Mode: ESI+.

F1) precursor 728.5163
146.9817 <999>(C2H5NaO4P+) 184.0730 <37> 441.2372 <35> 523.4710 <500> 524.4749 <73> 545.4532 <903> 546.4562 <134> 669.4446 <762>(C35H67NaO8P+ (C3H9N lost)) 670.4503 <130> 728.5191 <499>(precursor)
Annotation: C38H76NNaO8P+; most likely C38H76NO8P as [M+Na]+. No structure assigned. Likely class: Glycerophospholipids. (p = 0.89). Elutes at 50.9 min.

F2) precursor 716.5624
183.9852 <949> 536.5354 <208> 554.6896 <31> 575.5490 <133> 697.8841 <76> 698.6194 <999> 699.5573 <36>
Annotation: Tentative composition C40H78NO9+. A better scan would help confirm this. Elutes at 50.9 min.

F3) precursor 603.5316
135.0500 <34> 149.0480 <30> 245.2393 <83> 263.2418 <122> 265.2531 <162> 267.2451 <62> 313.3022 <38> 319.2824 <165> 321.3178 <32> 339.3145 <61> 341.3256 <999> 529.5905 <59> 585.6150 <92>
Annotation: Tentative composition C39H71O4+. Much of the strong signal is not assigned to this ion. Elutes at 51.4 min.

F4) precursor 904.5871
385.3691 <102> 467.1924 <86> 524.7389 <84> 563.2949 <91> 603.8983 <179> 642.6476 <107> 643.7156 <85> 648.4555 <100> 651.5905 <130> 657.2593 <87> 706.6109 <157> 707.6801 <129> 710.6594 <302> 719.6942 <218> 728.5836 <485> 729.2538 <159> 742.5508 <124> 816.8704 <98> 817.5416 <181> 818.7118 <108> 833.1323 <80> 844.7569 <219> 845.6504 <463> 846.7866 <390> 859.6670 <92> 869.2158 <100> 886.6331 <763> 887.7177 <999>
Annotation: Tentative composition C47H87NO13P+. Much of the strong signal is not assigned to this ion. Elutes at 51.1 min.

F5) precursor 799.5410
120.9661 <594> 184.0732 <32> 195.0029 <139>(C3H9NaO6P+) 339.2895 <964>(C21H39O3+) 340.2928 <119> 341.3046 <999>(C21H41O3+) 342.3079 <121> 361.2715 <135> 363.2870 <70>(C21H40NaO3+) 459.2480 <780> 460.2518 <93> 461.2634 <710> 462.2667 <88>
Annotation: Tentative composition C42H81NaO10P+. Elutes at 51.5 min.

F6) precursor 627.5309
91.0538 <285>(C7H7+) 93.0695 <197>(C7H9+) 95.0851 <450>(C7H11+) 97.1007 <135>(C7H13+) 105.0696 <252>(C8H9+) 107.0851 <122>(C8H11+) 109.1009 <251>(C8H13+) 111.1166 <74>(C8H15+) 117.0697 <109>(C9H9+) 119.0852 <318>(C9H11+) 121.1009 <131>(C9H13+) 123.1166 <154>(C9H15+) 129.0698 <49>(C10H9+) 131.0853 <114>(C10H11+) 133.1010 <277>(C10H13+) 135.1165 <59>(C10H15+) 137.1321 <66>(C10H17+) 143.0856 <50>(C11H11+) 145.1010 <72>(C11H13+) 147.1167 <114>(C11H15+) 157.1011 <71>(C12H13+) 161.1323 <80>(C12H17+) 171.1165 <90>(C13H15+) 203.1790 <236>(C15H23+) 269.2266 <62>(C20H29+) 341.3044 <999>(C21H41O3+) 395.3151 <91>(C24H43O4+) 627.5339 <260>(precursor)
Annotation: Tentative composition C41H71O4+. Elutes at 51.0 min.

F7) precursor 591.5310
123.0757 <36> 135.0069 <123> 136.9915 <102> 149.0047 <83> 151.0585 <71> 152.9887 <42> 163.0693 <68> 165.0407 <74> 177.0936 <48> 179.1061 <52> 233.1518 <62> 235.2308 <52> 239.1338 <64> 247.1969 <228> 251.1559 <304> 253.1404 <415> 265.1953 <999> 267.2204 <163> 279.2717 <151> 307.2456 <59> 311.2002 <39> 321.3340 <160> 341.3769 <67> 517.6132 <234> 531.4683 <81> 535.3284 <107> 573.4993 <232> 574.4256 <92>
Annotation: The ion is C38H71O4+. A better scan would help confirm this. Elutes at 51.1 min.

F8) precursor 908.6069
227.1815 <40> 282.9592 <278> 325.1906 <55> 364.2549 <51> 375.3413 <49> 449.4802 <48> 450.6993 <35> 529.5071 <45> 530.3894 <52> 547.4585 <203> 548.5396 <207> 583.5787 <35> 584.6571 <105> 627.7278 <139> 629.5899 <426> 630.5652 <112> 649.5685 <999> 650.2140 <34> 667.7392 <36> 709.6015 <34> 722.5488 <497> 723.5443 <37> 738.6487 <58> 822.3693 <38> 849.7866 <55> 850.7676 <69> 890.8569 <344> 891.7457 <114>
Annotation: Tentative composition C47H89NO13P+. What was isolated is the M+2 isotope of that ion. (p = 0.63). Elutes at 51.6 min.

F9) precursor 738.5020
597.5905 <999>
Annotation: The ion is C41H73NO8P+. A better scan would help confirm this. Much of the strong signal is not assigned to this ion. Elutes at 51.2 min.

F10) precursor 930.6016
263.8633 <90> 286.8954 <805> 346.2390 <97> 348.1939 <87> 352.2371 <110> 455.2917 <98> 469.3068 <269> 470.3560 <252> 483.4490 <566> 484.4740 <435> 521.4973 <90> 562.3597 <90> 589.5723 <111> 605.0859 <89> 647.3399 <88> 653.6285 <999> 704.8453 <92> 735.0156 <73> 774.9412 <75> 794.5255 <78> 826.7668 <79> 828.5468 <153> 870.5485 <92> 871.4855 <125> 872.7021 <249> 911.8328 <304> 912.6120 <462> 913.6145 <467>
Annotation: Tentative composition C49H89NO13P+. Elutes at 50.6 min.

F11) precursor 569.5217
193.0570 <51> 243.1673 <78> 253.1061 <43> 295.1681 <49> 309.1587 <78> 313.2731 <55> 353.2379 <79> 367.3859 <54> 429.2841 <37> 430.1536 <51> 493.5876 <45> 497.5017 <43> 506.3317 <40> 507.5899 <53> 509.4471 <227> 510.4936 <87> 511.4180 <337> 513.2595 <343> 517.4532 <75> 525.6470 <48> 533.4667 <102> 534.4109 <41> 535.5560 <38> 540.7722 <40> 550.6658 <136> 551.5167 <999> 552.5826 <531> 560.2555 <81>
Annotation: Tentative composition C34H69N2O4+. Elutes at 51.3 min.

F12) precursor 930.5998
286.9760 <45> 308.0095 <212> 469.4059 <132> 470.4508 <191> 478.5071 <98> 479.4807 <57>(C32H63O2+) 483.4171 <256>(C33H55O2+) 484.4567 <132> 550.4830 <215>(C34H64NO4+) 551.4103 <109>(C32H58NO4P+•) 579.6257 <50> 603.4229 <58> 631.5416 <64>(C37H76O5P+) 648.3179 <46> 653.6714 <129> 674.3387 <175>(C33H55O12P+•) 688.6510 <49> 732.6589 <226>(C47H88O5+•) 733.7344 <49> 735.6818 <107> 736.7525 <164> 754.5622 <370>(C46H76NO7+) 870.5261 <999>(C46H79O13P+•) 871.6351 <396> 872.7466 <125> 895.7445 <108> 912.7388 <228> 913.8088 <94>
Annotation: Tentative composition C49H89NO13P+. A better scan would help confirm this. (p = 0.72). Elutes at 51.9 min.

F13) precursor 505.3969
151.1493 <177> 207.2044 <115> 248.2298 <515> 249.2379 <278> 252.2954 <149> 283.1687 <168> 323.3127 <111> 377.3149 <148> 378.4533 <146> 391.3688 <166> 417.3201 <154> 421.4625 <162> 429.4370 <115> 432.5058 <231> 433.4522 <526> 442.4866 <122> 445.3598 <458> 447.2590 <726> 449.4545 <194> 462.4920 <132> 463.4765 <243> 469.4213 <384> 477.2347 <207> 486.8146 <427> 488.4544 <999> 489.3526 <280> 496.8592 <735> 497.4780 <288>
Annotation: The ion is C30H53N2O4+. A better scan would help confirm this. Elutes at 51.2 min.

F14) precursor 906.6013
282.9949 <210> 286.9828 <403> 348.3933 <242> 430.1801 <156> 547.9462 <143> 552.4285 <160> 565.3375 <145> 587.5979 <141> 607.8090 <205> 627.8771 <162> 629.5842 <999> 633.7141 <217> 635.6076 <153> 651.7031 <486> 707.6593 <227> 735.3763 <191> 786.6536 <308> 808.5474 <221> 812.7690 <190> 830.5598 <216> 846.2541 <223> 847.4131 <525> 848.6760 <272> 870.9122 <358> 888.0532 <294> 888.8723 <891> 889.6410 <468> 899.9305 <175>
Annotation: Tentative composition C47H89NO13P+. Much of the strong signal is not assigned to this ion. Elutes at 51.5 min.

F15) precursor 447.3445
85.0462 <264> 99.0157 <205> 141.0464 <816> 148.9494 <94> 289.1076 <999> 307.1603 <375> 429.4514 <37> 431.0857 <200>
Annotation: Tentative composition C28H47O4+. A better scan would help confirm this. Much of the strong signal is not assigned to this ion. Elutes at 51.0 min.

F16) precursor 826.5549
91.0537 <60>(C7H7+) 95.0851 <120>(C7H11+) 102.0546 <279>(C4H8NO2+) 109.1009 <88>(C8H13+) 119.0854 <83>(C9H11+) 120.9659 <254> 121.1006 <66>(C9H13+) 131.0851 <55>(C10H11+) 133.1011 <81>(C10H13+) 155.0094 <56>(C3H8O5P+) 184.0730 <450>(C5H15NO4P+) 203.1789 <161>(C15H23+) 267.2679 <58>(C18H35O+) 269.2256 <110>(C20H29+) 339.2889 <292>(C21H39O3+) 340.2921 <232> 341.3042 <999>(C21H41O3+) 361.2729 <86>(C23H37O3+) 367.3197 <243>(C23H43O3+) 368.3232 <246> 388.2830 <70>(C24H38NO3+) 395.3134 <79>(C24H43O4+) 459.2466 <199> 460.2506 <207> 487.2786 <151> 488.2814 <170> 627.5331 <937>(C41H71O4+) 685.4318 <66>
Annotation: C45H81NO10P+; most likely C45H80NO10P as [M+H]+. No structure assigned. (p = 0.87). Elutes at 51.5 min.
Ranked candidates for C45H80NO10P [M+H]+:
CCCCCC=CCC=CCC=CCC=CCCCC(=O)OC(COC(=O)CCCCCCCCCCCCCCCCC)COP(=O)(O)OCCNCC(=O)O (0.14)
none of these (0.86)

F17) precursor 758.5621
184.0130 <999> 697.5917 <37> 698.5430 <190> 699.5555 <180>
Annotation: Tentative composition C42H81NO8P+. A better scan would help confirm this. (p = 0.87). Elutes at 52.0 min.

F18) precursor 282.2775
93.0694 <221>(C7H9+) 95.0851 <587>(C7H11+) 97.0644 <303>(C6H9O+) 97.1008 <999>(C7H13+) 100.0753 <480>(C5H10NO+) 107.0852 <310>(C8H11+) 109.1009 <430>(C8H13+) 111.0802 <341>(C7H11O+) 111.1165 <537>(C8H15+) 114.0911 <647>(C6H12NO+) 121.1010 <564>(C9H13+) 123.1166 <216>(C9H15+) 125.0958 <314>(C8H13O+) 128.1068 <355>(C7H14NO+) 135.1166 <694>(C10H15+) 139.1116 <270>(C9H15O+) 142.1225 <222>(C8H16NO+) 149.1323 <511>(C11H17+) 153.1273 <190>(C10H17O+) 156.1380 <146>(C9H18NO+) 163.1480 <292> 167.1427 <97>(C11H19O+) 177.1635 <176> 191.1790 <144> 240.2684 <113>(C16H34N+ (C2H2O lost)) 247.2416 <510>(C18H31+ (H2O + NH3 lost)) 265.2521 <352>(C18H33O+ (NH3 lost)) 282.2787 <625>(precursor)
Annotation: A weak lead: FA 18:1 amide, C18H35NO, [M+H]+. (p = 0.62). Elutes at 51.6 min.

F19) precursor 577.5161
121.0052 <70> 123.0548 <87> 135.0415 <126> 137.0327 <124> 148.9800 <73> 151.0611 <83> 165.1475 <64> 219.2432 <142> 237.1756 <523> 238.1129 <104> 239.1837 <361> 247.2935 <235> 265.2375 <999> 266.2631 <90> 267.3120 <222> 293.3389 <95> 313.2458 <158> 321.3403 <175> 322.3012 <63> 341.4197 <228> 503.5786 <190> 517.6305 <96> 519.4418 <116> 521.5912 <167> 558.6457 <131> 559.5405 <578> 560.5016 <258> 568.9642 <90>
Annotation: The ion is C37H69O4+. A better scan would help confirm this. Elutes at 50.8 min.

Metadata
Source: Homo sapiens
Acquired on: LTQ Orbitrap Velos
This injection: method: lipidomics, positive mode; material: Calu-3 2B4 cells; treatment: MERS-CoV delta16 mutant infection; time: 18 hours
Data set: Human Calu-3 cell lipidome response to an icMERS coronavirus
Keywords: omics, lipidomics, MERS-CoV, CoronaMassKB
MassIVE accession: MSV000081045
